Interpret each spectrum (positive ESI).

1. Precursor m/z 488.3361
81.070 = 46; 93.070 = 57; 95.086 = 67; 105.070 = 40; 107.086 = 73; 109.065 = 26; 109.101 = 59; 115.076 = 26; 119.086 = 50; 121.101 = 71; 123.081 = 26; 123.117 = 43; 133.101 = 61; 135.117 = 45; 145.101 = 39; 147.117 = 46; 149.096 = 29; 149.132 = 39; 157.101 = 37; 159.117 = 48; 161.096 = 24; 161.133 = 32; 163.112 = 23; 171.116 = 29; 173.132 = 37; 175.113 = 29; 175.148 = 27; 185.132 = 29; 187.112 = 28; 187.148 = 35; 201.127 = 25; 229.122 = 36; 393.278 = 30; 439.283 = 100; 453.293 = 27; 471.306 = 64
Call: Main product ions: 439.283 C28H39O4+, 109.101 C8H13+, 107.086 C8H11+, 95.086 C7H11+. Tentative composition C29H46NO5+. Confidence 0.79. Eluted at 11.1 min.

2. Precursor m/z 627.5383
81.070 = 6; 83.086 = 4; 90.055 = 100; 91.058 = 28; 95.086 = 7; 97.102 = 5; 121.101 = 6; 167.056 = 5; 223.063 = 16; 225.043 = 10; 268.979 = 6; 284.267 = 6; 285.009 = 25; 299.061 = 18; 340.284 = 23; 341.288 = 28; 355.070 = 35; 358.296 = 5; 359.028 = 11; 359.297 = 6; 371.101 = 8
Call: Tentative composition C37H72NO6+. The selected precursor is its M+1 isotope peak. Eluted at 11.5 min.

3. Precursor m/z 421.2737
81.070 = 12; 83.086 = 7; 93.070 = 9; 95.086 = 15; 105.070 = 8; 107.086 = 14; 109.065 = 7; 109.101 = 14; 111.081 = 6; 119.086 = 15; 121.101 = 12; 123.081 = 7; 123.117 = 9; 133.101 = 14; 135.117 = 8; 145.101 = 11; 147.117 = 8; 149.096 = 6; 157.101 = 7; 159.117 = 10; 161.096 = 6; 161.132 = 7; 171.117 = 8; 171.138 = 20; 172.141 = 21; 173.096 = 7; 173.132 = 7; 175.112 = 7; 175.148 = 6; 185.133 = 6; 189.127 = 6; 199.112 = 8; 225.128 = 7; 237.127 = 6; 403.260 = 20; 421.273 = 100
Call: Tentative composition C28H37O3+. Another ion of the same compound would help confirm this. Confidence 0.63. Eluted at 11.1 min.

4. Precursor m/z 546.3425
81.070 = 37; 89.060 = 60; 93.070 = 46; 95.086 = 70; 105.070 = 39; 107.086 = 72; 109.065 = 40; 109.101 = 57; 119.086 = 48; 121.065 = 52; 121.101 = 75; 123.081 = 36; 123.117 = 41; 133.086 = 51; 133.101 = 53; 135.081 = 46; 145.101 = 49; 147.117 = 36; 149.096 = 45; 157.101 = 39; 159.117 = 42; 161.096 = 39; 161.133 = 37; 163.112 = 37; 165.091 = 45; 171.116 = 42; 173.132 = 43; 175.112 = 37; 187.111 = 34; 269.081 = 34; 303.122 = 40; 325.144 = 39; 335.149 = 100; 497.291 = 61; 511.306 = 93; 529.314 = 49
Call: Main product ions: 511.306 C31H43O6+, 335.149 C18H23O6+. Tentative composition C31H48NO7+. Confidence 0.83. Eluted at 10.7 min.

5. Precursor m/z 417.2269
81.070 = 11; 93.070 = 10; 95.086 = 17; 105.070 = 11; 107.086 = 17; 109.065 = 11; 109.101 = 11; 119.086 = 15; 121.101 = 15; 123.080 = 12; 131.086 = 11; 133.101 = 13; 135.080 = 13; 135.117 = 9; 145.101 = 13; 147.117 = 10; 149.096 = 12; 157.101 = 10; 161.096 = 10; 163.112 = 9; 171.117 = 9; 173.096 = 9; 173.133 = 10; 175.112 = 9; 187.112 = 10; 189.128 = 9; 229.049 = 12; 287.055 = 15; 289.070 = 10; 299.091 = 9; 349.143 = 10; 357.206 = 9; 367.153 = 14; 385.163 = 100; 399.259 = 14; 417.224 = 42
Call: Main product ions: 107.086 C8H11+, 95.086 C7H11+. Ion C24H33O6+, likely [M+H]+ of C24H32O6; structure open. Confidence 0.80. Eluted at 10.0 min.

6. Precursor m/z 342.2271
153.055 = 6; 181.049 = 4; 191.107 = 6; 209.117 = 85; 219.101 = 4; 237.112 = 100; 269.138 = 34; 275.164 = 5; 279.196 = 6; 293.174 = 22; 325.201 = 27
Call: Main product ions: 325.201 C18H29O5+, 269.138 C14H21O5+, 209.117 C12H17O3+. Ion C18H32NO5+, likely [M+NH4]+ of C18H28O5; structure open. Confidence 0.94. Eluted at 10.0 min.

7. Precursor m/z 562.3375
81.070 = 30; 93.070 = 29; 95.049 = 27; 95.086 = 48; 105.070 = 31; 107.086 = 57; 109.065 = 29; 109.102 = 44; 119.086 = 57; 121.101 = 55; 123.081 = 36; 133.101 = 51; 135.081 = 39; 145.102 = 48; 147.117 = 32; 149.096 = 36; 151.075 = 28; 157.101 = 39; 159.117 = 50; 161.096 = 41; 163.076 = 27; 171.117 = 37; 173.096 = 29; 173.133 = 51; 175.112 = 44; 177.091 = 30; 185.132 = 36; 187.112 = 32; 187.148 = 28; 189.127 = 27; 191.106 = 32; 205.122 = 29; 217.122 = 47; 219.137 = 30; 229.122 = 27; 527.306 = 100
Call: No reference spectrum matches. No formula scored well. Fragments with one fitting formula: 173.133 C13H17+, 119.086 C9H11+, 109.102 C8H13+, 107.086 C8H11+, 95.086 C7H11+. Eluted at 9.7 min.

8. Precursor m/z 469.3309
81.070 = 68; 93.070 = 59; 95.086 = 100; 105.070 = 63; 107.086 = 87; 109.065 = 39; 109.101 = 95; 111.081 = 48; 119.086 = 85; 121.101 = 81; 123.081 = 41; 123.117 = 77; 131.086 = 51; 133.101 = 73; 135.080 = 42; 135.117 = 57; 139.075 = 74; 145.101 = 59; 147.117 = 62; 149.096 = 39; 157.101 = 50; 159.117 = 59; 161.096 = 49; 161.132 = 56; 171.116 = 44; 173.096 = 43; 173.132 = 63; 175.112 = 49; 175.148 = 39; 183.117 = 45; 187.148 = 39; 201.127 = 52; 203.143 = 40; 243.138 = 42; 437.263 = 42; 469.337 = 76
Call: Ion C30H45O4+, likely [M+H]+ of C30H44O4; structure open. Likely class: Prenol lipids. A better scan would help confirm this. Confidence 0.72. Eluted at 10.9 min.

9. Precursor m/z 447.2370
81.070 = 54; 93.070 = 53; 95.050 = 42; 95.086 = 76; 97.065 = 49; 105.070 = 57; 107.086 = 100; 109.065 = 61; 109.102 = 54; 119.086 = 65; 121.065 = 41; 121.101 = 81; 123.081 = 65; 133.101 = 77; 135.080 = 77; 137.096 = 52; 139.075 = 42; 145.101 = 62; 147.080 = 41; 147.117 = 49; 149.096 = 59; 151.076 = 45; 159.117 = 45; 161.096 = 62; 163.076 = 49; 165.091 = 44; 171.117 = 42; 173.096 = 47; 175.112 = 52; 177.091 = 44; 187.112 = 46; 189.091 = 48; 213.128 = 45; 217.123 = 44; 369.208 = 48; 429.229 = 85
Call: Fragments: 119.086 C9H11+, 109.102 C8H13+, 109.065 C7H9O+, 107.086 C8H11+, 105.070 C8H9+, 95.086 C7H11+. Ion C25H35O7+, likely [M+H]+ of C25H34O7; structure open. Confidence 0.85. Eluted at 8.6 min.

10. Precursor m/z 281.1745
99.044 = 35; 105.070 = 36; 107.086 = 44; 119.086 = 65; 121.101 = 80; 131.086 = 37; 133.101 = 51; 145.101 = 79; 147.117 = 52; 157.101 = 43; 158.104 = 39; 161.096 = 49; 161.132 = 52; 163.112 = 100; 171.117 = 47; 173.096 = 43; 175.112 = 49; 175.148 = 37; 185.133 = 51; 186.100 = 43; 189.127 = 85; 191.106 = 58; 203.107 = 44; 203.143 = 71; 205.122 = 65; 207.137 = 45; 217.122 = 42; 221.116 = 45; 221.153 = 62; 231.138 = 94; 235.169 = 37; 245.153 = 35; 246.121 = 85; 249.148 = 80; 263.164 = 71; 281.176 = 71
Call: Peaks explained: 249.148 C15H21O3+, 231.138 C15H19O2+, 189.127 C13H17O+, 163.112 C11H15O+. Ion C16H25O4+, likely [M+H]+ of C16H24O4; structure open. Confidence 0.83. Eluted at 9.0 min.

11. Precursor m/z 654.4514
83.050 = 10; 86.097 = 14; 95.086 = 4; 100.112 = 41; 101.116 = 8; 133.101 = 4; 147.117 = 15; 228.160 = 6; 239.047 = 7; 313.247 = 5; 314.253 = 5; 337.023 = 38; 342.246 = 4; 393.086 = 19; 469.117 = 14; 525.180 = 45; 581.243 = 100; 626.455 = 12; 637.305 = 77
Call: The ion is C34H61N4O8+. The selected precursor is its M+1 isotope peak. Eluted at 11.0 min.

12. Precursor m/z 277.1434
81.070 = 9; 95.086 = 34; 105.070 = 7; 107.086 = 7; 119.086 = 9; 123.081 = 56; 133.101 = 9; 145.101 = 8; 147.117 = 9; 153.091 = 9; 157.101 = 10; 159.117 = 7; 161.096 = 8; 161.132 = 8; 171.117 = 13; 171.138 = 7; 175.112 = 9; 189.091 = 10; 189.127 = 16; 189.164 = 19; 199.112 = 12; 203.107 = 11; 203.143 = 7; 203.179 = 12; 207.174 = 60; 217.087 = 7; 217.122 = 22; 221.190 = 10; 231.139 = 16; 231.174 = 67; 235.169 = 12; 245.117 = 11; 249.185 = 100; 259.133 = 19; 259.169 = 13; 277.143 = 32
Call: Tentative composition C16H21O4+. Eluted at 8.9 min.

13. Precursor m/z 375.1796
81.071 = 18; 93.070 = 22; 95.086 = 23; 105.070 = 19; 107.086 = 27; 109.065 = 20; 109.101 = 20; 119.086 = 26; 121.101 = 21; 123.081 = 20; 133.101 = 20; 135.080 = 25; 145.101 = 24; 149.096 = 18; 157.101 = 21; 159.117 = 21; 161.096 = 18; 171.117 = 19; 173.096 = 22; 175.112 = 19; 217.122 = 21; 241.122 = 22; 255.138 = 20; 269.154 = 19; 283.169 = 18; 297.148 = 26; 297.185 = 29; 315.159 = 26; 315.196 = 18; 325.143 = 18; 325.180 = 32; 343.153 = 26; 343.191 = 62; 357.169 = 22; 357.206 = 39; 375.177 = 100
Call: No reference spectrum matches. No formula scored well. Losses from the precursor: H2O to 357.169, CH4O to 343.153, C2H4O2 to 315.159. Fragments with one fitting formula: 119.086 C9H11+, 109.065 C7H9O+, 107.086 C8H11+, 95.086 C7H11+, 93.070 C7H9+. Eluted at 9.3 min.

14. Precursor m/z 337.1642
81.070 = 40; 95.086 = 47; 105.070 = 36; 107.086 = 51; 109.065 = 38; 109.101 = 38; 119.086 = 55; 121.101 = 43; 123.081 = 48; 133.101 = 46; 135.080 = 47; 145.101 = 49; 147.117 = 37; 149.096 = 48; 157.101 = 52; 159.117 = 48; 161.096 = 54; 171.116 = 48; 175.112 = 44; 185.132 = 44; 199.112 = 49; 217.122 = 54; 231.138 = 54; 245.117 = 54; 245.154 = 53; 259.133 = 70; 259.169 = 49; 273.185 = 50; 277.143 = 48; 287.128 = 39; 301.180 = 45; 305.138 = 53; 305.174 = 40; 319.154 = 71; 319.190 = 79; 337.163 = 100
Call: Main product ions: 319.154 C18H23O5+, 259.133 C16H19O3+, 119.086 C9H11+. The ion is C18H25O6+. Confidence 0.98. Eluted at 8.1 min.

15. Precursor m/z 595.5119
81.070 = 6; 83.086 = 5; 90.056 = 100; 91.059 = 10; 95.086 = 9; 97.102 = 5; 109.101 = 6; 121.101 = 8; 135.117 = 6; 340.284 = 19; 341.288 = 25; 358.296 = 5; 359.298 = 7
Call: Ion C36H68NO5+, likely [M+H]+ of C36H67NO5; structure open. Likely class: Carboxylic acids and derivatives. The selected precursor is its M+1 isotope peak. Confidence 0.90. Eluted at 12.2 min.

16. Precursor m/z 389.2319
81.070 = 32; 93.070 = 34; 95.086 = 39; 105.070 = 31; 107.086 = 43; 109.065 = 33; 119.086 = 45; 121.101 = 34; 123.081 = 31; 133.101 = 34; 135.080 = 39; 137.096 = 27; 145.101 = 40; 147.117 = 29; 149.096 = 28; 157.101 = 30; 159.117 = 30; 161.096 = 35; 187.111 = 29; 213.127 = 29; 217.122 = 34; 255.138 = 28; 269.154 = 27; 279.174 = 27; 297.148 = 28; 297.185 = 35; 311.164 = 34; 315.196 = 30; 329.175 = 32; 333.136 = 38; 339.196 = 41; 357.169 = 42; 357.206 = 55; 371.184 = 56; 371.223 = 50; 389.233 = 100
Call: The ion is C23H33O5+. Confidence 1.00. Eluted at 9.5 min.

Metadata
Source given for the study: environmental samples
Instrument: Q Exactive
Preparation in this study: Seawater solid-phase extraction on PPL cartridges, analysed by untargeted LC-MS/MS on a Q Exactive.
Material: coastal sea water DOM
Extract: PPL solid-phase extraction
Data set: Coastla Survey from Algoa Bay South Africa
